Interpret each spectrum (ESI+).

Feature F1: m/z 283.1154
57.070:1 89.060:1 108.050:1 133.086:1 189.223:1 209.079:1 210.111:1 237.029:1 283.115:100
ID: Likely formula C12H20O6 ([M+Na]+, ion C12H20NaO6+). Retention time: 1.3 min.
Peak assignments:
283.115 precursor
209.079 C9H14NaO4+ loss of C3H6O2
133.086 C6H13O3+
89.060 C4H9O2+
57.070 C4H9+
Structure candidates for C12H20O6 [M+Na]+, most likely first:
1,2,3-tripropanoylglycerol, CCC(=O)OCC(COC(=O)CC)OC(=O)CC, p=49%
other, p=51%

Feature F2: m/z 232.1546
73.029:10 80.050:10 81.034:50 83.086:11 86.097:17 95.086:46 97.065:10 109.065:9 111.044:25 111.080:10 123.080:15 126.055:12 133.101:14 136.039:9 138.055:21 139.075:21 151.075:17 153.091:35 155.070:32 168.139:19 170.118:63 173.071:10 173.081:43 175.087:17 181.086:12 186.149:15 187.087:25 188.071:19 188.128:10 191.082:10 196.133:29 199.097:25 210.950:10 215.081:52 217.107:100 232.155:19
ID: Ion formula C11H22NO4+; adduct and structure open. A better scan would help confirm this. Retention time: 1.4 min.
Peak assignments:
232.155 precursor
196.133 C11H18NO2+ loss of 2 H2O
188.128 C9H18NO3+ loss of C2H4O
186.149 C10H20NO2+ loss of CH2O2
173.081 C8H13O4+ loss of C3H9N
170.118 C9H16NO2+ loss of C2H6O2
168.139 C10H18NO+ loss of CH2O2 + H2O
155.070 C8H11O3+ loss of C3H11NO
153.091 C9H13O2+ loss of C2H9NO2
151.075 C9H11O2+ loss of C2H11NO2
139.075 C8H11O2+ loss of C3H11NO2
133.101 C10H13+ loss of CH9NO4
123.080 C8H11O+
111.080 C7H11O+
111.044 C6H7O2+
109.065 C7H9O+
97.065 C6H9O+
95.086 C7H11+
83.086 C6H11+
81.034 C5H5O+
73.029 C3H5O2+

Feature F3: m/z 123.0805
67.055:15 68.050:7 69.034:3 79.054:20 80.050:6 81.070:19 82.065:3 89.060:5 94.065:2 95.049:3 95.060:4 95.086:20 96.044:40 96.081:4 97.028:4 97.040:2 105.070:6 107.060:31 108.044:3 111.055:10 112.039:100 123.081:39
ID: Ion formula C8H11O+; adduct and structure open. Retention time: 1.4 min.

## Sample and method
Sample origin: Homo sapiens
Acquired on: Q Exactive
Study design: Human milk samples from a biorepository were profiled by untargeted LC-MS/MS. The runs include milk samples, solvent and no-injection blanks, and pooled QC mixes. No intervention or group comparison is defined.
Material: human milk
MassIVE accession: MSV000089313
